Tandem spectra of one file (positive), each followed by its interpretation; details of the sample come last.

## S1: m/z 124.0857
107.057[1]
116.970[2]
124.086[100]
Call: Best ion formula, uncertain: C6H10N3+. This scan alone may not settle the call. Observed at 713 s.

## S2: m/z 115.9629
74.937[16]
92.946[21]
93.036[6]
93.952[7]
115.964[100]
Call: Reads as inorganic or metal-containing ion. Observed at 702 s.

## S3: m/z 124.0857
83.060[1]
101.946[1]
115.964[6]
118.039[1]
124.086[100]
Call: The ion is C6H10N3+. This scan alone may not settle the call. Observed at 716 s.

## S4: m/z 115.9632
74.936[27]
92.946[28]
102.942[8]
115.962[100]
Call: Reads as inorganic or metal-containing ion. This scan alone may not settle the call. Observed at 737 s.

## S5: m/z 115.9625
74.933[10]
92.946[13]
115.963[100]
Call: Reads as inorganic or metal-containing ion. This scan alone may not settle the call. Observed at 736 s.

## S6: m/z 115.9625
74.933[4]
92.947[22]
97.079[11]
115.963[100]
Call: Reads as inorganic or metal-containing ion. This scan alone may not settle the call. Observed at 700 s.

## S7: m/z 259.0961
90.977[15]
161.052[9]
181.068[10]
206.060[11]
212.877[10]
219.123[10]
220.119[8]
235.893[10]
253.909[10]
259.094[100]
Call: The ion is C15H15O4+. This scan alone may not settle the call. Observed at 716 s.

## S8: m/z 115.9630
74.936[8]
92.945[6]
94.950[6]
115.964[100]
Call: Reads as inorganic or metal-containing ion. Observed at 733 s.

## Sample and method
Source: Citrus sinensis
MS platform: maXis 4G
Preparation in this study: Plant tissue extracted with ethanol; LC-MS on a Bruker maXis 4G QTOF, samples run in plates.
This injection: material: Leaf; health: Sick; hlb disease rating: 3; genotype: rootstock: Sour Orange; strain: Parson Brown
Study: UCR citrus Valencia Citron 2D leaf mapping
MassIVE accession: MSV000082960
